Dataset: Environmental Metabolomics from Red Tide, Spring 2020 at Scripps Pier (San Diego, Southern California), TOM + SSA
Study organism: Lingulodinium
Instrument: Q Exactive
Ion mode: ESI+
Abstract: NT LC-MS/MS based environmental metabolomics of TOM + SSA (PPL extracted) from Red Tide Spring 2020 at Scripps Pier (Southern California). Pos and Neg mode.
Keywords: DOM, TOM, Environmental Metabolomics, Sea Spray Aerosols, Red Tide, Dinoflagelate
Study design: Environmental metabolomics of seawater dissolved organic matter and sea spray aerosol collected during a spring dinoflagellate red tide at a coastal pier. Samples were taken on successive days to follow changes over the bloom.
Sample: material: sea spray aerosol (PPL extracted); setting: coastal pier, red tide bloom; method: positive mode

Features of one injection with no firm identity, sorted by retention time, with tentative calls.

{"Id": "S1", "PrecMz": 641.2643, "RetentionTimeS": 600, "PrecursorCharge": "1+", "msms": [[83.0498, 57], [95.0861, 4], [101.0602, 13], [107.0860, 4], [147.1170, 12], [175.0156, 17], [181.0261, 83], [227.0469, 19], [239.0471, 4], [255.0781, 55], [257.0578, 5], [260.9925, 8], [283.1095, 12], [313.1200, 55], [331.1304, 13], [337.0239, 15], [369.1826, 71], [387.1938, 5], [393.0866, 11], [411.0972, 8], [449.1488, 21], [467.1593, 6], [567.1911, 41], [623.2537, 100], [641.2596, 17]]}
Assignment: By mass alone: 147.1170 C11H15+, 101.0602 C5H9O2+, 83.0498 C5H7O+. Formula candidates: C31H47O10P2+, score 0.45.

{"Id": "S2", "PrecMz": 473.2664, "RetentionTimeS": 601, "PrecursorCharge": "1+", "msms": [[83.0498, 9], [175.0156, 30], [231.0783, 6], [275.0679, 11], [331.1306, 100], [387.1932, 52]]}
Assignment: By mass alone: 83.0498 C5H7O+. Formula candidates: C24H42O7P+, score 0.42.

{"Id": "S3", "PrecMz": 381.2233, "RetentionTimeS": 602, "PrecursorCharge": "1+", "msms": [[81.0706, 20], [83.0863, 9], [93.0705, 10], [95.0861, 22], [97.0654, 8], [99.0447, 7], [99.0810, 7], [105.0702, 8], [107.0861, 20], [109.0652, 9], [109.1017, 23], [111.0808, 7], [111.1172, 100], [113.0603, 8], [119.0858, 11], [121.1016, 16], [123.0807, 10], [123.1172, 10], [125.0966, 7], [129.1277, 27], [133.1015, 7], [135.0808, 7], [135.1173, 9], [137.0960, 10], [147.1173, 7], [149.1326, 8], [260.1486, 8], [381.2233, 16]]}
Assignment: By mass alone: 149.1326 C11H17+, 147.1173 C11H15+, 135.1173 C10H15+, 133.1015 C10H13+, 129.1277 C8H17O+, 125.0966 C8H13O+, 123.1172 C9H15+, 119.0858 C9H11+, 113.0603 C6H9O2+, 111.1172 C8H15+, 111.0808 C7H11O+, 109.1017 C8H13+, 109.0652 C7H9O+, 107.0861 C8H11+, 105.0702 C8H9+, 99.0810 C6H11O+, 99.0447 C5H7O2+, 97.0654 C6H9O+, 95.0861 C7H11+, 93.0705 C7H9+, 83.0863 C6H11+, 81.0706 C6H9+. Formula candidates: C16H33N2O8+, score 0.38. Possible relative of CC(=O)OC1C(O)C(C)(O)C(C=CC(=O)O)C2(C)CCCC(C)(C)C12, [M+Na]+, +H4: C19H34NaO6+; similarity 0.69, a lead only.

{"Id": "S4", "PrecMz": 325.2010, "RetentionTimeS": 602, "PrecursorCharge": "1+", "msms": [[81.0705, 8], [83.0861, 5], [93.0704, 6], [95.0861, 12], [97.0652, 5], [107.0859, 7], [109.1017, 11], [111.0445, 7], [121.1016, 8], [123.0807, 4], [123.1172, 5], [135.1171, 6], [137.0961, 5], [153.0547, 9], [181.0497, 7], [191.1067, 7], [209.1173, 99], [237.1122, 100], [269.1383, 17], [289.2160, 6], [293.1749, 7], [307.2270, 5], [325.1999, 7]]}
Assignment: C18H29O5+; most likely C18H28O5 as [M+H]+. No structure assigned.
Annotated peaks: 81.0705: C6H9+; 83.0861: C6H11+; 93.0704: C7H9+; 95.0861: C7H11+; 97.0652: C6H9O+; 107.0859: C8H11+; 109.1017: C8H13+; 111.0445: C6H7O2+; 123.1172: C9H15+; 135.1171: C10H15+; 137.0961: C9H13O+; 153.0547: C8H9O3+; 181.0497: C9H9O4+; 191.1067: C12H15O2+; 209.1173: C12H17O3+; 237.1122: C13H17O4+ (C5H12O lost); 269.1383: C14H21O5+ (C4H8 lost); 293.1749: C17H25O4+ (CH4O lost); 325.1999: precursor

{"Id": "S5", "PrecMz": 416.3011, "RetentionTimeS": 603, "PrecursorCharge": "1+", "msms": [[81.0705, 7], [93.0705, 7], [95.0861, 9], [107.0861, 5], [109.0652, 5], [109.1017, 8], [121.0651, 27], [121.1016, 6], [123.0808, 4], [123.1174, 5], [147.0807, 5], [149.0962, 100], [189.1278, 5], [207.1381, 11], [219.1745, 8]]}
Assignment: C22H42NO6+; most likely C22H38O6 as [M+NH4]+. No structure assigned.
Annotated peaks: 81.0705: C6H9+; 93.0705: C7H9+; 95.0861: C7H11+; 107.0861: C8H11+; 109.0652: C7H9O+; 109.1017: C8H13+; 121.0651: C8H9O+; 123.1174: C9H15+; 147.0807: C10H11O+; 149.0962: C10H13O+; 189.1278: C13H17O+; 207.1381: C13H19O2+; 219.1745: C15H23O+

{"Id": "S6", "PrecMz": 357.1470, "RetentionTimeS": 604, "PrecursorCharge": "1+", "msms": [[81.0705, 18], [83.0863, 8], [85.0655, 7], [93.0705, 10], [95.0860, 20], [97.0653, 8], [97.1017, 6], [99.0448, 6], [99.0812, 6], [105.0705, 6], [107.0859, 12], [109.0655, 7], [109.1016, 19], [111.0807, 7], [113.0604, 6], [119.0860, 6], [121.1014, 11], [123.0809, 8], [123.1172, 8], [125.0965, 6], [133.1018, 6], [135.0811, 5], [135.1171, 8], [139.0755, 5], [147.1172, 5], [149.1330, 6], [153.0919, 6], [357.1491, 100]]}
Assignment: By mass alone: 153.0919 C9H13O2+, 149.1330 C11H17+, 147.1172 C11H15+, 135.1171 C10H15+, 133.1018 C10H13+, 125.0965 C8H13O+, 123.1172 C9H15+, 119.0860 C9H11+, 113.0604 C6H9O2+, 111.0807 C7H11O+, 109.1016 C8H13+, 109.0655 C7H9O+, 107.0859 C8H11+, 105.0705 C8H9+, 99.0812 C6H11O+, 99.0448 C5H7O2+, 97.1017 C7H13+, 97.0653 C6H9O+, 95.0860 C7H11+, 93.0705 C7H9+, 85.0655 C5H9O+, 83.0863 C6H11+, 81.0705 C6H9+.

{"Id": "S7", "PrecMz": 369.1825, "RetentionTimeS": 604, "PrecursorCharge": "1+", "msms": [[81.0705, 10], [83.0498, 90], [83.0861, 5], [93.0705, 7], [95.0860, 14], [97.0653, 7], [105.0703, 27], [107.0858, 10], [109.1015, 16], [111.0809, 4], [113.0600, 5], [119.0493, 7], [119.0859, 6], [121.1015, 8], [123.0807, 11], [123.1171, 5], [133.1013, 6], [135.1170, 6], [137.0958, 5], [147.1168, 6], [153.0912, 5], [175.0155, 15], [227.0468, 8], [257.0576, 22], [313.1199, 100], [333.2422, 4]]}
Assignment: Losses from the precursor: C4H8 to 313.1199. Formula candidates: C19H30O5P+, score 0.74; C24H26NaO2+, score 0.10. If right, neutral C19H29O5P, [M+H]+. If C19H30O5P+: main product ions: 313.1199 C15H22O5P+, 257.0576 C11H14O5P+, 227.0468 C10H12O4P+, 175.0155 C6H8O4P+, 153.0912 C9H13O2+, 147.1168 C11H15+, 137.0958 C9H13O+, 135.1170 C10H15+, 133.1013 C10H13+, 123.1171 C9H15+, 119.0859 C9H11+, 119.0493 C8H7O+, 113.0600 C6H9O2+, 111.0809 C7H11O+, 109.1015 C8H13+, 107.0858 C8H11+, 105.0703 C8H9+, 97.0653 C6H9O+, 95.0860 C7H11+, 93.0705 C7H9+, 83.0861 C6H11+, 83.0498 C5H7O+, 81.0705 C6H9+.

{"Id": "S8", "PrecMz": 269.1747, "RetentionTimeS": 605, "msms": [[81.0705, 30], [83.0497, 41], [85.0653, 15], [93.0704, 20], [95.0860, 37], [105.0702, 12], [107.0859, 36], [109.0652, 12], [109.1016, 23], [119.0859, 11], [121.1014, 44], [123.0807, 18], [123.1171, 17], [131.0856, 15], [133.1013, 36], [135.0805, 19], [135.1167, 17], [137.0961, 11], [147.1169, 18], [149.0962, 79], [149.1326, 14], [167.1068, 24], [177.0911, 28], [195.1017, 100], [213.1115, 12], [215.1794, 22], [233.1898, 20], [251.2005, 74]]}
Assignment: C15H25O4+; most likely C15H24O4 as [M+H]+. No structure assigned.
Annotated peaks: 81.0705: C6H9+; 83.0497: C5H7O+; 85.0653: C5H9O+; 93.0704: C7H9+; 95.0860: C7H11+; 105.0702: C8H9+; 107.0859: C8H11+; 109.0652: C7H9O+; 109.1016: C8H13+; 119.0859: C9H11+; 123.1171: C9H15+; 131.0856: C10H11+; 133.1013: C10H13+; 135.1167: C10H15+; 137.0961: C9H13O+; 147.1169: C11H15+; 149.0962: C10H13O+; 149.1326: C11H17+; 167.1068: C10H15O2+; 195.1017: C11H15O3+ (C4H10O lost)

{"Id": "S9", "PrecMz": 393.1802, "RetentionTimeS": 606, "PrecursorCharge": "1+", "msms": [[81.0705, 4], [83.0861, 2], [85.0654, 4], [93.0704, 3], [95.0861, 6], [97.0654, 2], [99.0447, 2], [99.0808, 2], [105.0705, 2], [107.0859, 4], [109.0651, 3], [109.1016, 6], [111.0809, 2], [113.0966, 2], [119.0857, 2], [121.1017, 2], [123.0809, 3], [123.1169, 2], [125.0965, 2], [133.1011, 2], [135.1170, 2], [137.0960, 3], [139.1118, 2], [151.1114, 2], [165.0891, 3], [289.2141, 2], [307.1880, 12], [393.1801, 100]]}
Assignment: Tentative composition C21H26N2NaO4+. Another ion of the same compound would help confirm this.
Annotated peaks: 81.0705: C6H9+; 83.0861: C6H11+; 85.0654: C5H9O+; 93.0704: C7H9+; 95.0861: C7H11+; 97.0654: C6H9O+; 99.0447: C5H7O2+; 99.0808: C6H11O+; 105.0705: C8H9+; 107.0859: C8H11+; 109.0651: C7H9O+; 109.1016: C8H13+; 111.0809: C7H11O+; 113.0966: C7H13O+; 119.0857: C9H11+; 123.1169: C9H15+; 125.0965: C8H13O+; 133.1011: C10H13+; 135.1170: C10H15+; 137.0960: C9H13O+; 139.1118: C9H15O+; 151.1114: C10H15O+; 165.0891: C8H14NaO2+; 393.1801: precursor

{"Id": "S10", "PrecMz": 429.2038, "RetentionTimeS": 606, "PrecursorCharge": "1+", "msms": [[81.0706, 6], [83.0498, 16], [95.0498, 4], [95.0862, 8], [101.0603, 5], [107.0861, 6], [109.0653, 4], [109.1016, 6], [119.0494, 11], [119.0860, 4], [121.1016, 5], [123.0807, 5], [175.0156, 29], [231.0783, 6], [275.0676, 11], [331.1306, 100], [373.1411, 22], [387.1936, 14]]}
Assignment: Losses from the precursor: C2H2O to 387.1936. Formula candidates: C21H34O7P+, score 0.74; C26H30NaO4+, score 0.14. If right, neutral C21H33O7P, [M+H]+. If C21H34O7P+: fragments: 387.1936 C19H32O6P+, 373.1411 C17H26O7P+, 331.1306 C15H24O6P+, 231.0783 C10H16O4P+, 175.0156 C6H8O4P+, 119.0860 C9H11+, 119.0494 C8H7O+, 109.1016 C8H13+, 109.0653 C7H9O+, 107.0861 C8H11+, 101.0603 C5H9O2+, 95.0862 C7H11+, 95.0498 C6H7O+, 83.0498 C5H7O+, 81.0706 C6H9+.

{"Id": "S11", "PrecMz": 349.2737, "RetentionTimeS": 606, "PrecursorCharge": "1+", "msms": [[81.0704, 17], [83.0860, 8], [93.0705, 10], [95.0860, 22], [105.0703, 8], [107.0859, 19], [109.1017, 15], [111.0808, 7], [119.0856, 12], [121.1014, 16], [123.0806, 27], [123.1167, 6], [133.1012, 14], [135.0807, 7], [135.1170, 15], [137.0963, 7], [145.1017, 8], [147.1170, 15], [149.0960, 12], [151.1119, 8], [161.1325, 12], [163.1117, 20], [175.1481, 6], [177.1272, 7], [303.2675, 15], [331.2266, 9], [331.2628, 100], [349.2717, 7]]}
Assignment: Ion formula C22H37O3+; adduct and structure open.
Chance of each structure for C22H36O3 [M+H]+: CC=Cc1oc(CCCCCCCCCCCCC(=O)O)c(C)c1C (in silico), p=0.06; CCCC=Cc1oc(CCCCCCCCCCC(=O)O)c(C)c1C, p=0.06; other, p=0.88
Annotated peaks: 81.0704: C6H9+; 83.0860: C6H11+; 93.0705: C7H9+; 95.0860: C7H11+; 105.0703: C8H9+; 107.0859: C8H11+; 109.1017: C8H13+; 111.0808: C7H11O+; 119.0856: C9H11+; 123.1167: C9H15+; 133.1012: C10H13+; 135.1170: C10H15+; 137.0963: C9H13O+; 145.1017: C11H13+; 147.1170: C11H15+; 149.0960: C10H13O+; 151.1119: C10H15O+; 161.1325: C12H17+; 163.1117: C11H15O+; 175.1481: C13H19+; 177.1272: C12H17O+; 349.2717: precursor

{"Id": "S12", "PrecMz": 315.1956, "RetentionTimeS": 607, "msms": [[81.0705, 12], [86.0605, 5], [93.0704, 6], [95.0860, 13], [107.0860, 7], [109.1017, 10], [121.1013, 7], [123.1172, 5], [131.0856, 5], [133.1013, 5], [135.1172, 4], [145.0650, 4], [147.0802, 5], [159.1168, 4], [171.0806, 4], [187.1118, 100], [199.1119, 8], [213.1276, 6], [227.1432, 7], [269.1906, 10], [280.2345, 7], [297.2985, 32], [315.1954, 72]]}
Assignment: [M+H]+ of C20H26O3; a weak lead is CC(C)c1ccc2c(c1)C(=O)CC1C(C)(C(=O)O)CCCC21C or something close to it. Likely class: Prenol lipids.
Chance of each structure for C20H26O3 [M+H]+: CC(C)c1ccc2c(c1)C(=O)CC1C(C)(C(=O)O)CCCC21C, p=0.34; CC(C)c1ccc2c(c1)C(=O)CC1C(C)(OC=O)CCCC21C, p=0.13; CC(C)c1ccc2c(c1)C(=O)CC1(C)C(C(=O)O)CCCC21C, p=0.04; 12-Oxograndiflorenic acid, C=C1CC23CCC4C(C)(C(=O)O)CCCC4(C)C2=CC(=O)C1C3, p=0.04; other, p=0.45
Annotated peaks: 81.0705: C6H9+; 93.0704: C7H9+; 95.0860: C7H11+; 107.0860: C8H11+; 109.1017: C8H13+; 123.1172: C9H15+; 131.0856: C10H11+; 133.1013: C10H13+; 135.1172: C10H15+; 145.0650: C10H9O+; 147.0802: C10H11O+; 159.1168: C12H15+; 171.0806: C12H11O+; 187.1118: C13H15O+; 199.1119: C14H15O+; 213.1276: C15H17O+; 227.1432: C16H19O+ (C4H8O2 lost); 269.1906: C19H25O+ (CH2O2 lost); 315.1954: precursor

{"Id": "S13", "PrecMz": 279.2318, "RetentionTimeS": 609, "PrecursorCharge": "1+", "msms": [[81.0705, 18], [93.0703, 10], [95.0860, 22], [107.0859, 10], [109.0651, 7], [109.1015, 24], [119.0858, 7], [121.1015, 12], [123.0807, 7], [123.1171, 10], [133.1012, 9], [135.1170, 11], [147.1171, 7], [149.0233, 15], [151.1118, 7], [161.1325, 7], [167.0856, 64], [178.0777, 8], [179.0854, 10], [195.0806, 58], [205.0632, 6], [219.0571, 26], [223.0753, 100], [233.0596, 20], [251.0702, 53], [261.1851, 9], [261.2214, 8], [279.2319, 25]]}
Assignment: Ion formula C18H31O2+; adduct and structure open. This scan alone may not settle the call. Much of the strong signal is not assigned to this ion.

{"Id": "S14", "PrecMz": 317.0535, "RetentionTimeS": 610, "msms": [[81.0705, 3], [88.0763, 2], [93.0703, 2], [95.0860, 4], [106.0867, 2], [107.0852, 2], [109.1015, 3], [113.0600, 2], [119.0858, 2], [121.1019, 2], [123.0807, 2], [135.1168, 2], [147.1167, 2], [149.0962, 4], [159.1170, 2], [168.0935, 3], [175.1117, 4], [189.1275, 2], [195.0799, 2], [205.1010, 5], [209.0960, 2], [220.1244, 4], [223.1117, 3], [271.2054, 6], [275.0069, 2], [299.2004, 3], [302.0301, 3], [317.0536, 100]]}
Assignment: Losses from the precursor: C3H6 to 275.0069. By mass alone: 113.0600 C6H9O2+, 109.1015 C8H13+, 106.0867 C4H12NO2+, 95.0860 C7H11+, 93.0703 C7H9+, 88.0763 C4H10NO+, 81.0705 C6H9+.

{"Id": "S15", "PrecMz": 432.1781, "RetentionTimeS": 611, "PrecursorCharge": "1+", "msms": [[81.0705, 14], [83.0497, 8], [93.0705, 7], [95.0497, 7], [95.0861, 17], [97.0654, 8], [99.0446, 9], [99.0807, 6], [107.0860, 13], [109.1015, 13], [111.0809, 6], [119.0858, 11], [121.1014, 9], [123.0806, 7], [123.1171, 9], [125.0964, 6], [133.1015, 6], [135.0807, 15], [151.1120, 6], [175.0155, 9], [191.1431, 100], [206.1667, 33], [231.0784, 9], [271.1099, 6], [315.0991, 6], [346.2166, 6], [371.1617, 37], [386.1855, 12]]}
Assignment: Formula candidates: C19H31NO8P+, score 0.82. If C19H31NO8P+: main product ions: 371.1617 C18H28O6P+, 315.0991 C14H20O6P+, 271.1099 C13H20O4P+, 231.0784 C10H16O4P+, 191.1431 C13H19O+, 175.0155 C6H8O4P+, 151.1120 C10H15O+, 133.1015 C10H13+, 125.0964 C8H13O+, 123.1171 C9H15+, 119.0858 C9H11+, 111.0809 C7H11O+, 109.1015 C8H13+, 107.0860 C8H11+, 99.0807 C6H11O+, 99.0446 C5H7O2+, 97.0654 C6H9O+, 95.0861 C7H11+, 95.0497 C6H7O+, 93.0705 C7H9+, 83.0497 C5H7O+, 81.0705 C6H9+.

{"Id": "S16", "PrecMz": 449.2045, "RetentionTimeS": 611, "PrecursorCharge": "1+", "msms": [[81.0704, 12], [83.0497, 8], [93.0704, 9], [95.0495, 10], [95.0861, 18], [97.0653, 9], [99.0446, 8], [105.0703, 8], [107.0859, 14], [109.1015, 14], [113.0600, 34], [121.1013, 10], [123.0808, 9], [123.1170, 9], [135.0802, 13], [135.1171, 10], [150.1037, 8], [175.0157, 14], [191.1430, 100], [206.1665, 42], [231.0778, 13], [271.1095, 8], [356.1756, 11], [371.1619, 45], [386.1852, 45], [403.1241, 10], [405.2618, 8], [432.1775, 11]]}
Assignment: By mass alone: 135.1171 C10H15+, 123.1170 C9H15+, 113.0600 C6H9O2+, 109.1015 C8H13+, 107.0859 C8H11+, 105.0703 C8H9+, 99.0446 C5H7O2+, 97.0653 C6H9O+, 95.0861 C7H11+, 95.0495 C6H7O+, 93.0704 C7H9+, 83.0497 C5H7O+, 81.0704 C6H9+. Formula candidates: C24H30N2NaO5+, score 0.13; C21H29N4O7+, score 0.11.

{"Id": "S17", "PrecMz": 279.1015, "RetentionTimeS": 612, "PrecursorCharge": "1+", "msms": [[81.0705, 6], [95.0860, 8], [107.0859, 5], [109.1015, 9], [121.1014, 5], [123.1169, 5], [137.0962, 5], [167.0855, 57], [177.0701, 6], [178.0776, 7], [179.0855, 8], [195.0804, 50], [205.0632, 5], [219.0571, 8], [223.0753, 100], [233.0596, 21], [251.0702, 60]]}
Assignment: C18H15O3+; most likely C18H14O3 as [M+H]+. No structure assigned.
Chance of each structure: 2-ethoxy-3-phenylnaphthalene-1,4-dione, CCOC1=C(c2ccccc2)C(=O)c2ccccc2C1=O as [M+H]+, p=0.49; 2-ethoxy-6-phenylnaphthalene-1,4-dione, CCOC1=CC(=O)c2cc(-c3ccccc3)ccc2C1=O as [M+H]+, p=0.07; ethyl 2-[3-(2-hydroxyphenyl)prop-2-enoyl]benzoate, CCOC(=O)c1ccccc1C(=O)C=Cc1ccccc1O as [M+H-H2O]+, p=0.04; CCOC1=C(c2ccccc2)C(=O)C(=O)c2ccccc21 as [M+H]+ (in silico), p=0.03; other, p=0.37
Annotated peaks: 81.0705: C6H9+; 167.0855: C13H11+; 177.0701: C14H9+; 179.0855: C14H11+; 195.0804: C14H11O+ (C4H4O2 lost); 223.0753: C15H11O2+ (C3H4O lost); 233.0596: C16H9O2+ (C2H6O lost); 251.0702: C16H11O3+ (C2H4 lost)

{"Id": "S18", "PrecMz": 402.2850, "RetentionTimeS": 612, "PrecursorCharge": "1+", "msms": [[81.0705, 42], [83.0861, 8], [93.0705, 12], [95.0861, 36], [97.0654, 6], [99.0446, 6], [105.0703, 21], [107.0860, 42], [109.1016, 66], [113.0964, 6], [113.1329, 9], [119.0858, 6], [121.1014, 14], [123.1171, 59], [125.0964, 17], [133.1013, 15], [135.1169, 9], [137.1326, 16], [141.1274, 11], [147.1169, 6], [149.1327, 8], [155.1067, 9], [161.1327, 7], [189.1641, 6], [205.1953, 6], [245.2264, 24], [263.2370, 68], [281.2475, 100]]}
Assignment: Tentative composition C21H40NO6+.
Annotated peaks: 81.0705: C6H9+; 83.0861: C6H11+; 93.0705: C7H9+; 95.0861: C7H11+; 97.0654: C6H9O+; 99.0446: C5H7O2+; 105.0703: C8H9+; 107.0860: C8H11+; 109.1016: C8H13+; 113.0964: C7H13O+; 113.1329: C8H17+; 119.0858: C9H11+; 123.1171: C9H15+; 125.0964: C8H13O+; 133.1013: C10H13+; 135.1169: C10H15+; 137.1326: C10H17+; 141.1274: C9H17O+; 147.1169: C11H15+; 149.1327: C11H17+; 155.1067: C9H15O2+; 161.1327: C12H17+; 189.1641: C14H21+; 205.1953: C15H25+; 245.2264: C18H29+; 263.2370: C18H31O+; 281.2475: C18H33O2+

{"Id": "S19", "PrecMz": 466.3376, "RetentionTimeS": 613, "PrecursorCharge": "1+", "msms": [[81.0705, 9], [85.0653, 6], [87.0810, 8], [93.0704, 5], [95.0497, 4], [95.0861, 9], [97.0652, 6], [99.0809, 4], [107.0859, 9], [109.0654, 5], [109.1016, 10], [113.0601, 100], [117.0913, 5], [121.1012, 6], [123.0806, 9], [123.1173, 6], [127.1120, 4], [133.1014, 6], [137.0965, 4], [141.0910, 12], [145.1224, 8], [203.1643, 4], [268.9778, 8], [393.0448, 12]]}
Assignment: C23H48NO8+; most likely C23H44O8 as [M+NH4]+. No structure assigned.
Annotated peaks: 81.0705: C6H9+; 85.0653: C5H9O+; 87.0810: C5H11O+; 93.0704: C7H9+; 95.0497: C6H7O+; 95.0861: C7H11+; 97.0652: C6H9O+; 99.0809: C6H11O+; 107.0859: C8H11+; 109.0654: C7H9O+; 109.1016: C8H13+; 113.0601: C6H9O2+; 117.0913: C6H13O2+; 123.1173: C9H15+; 127.1120: C8H15O+; 133.1014: C10H13+; 137.0965: C9H13O+; 141.0910: C8H13O2+; 145.1224: C8H17O2+; 203.1643: C11H23O3+
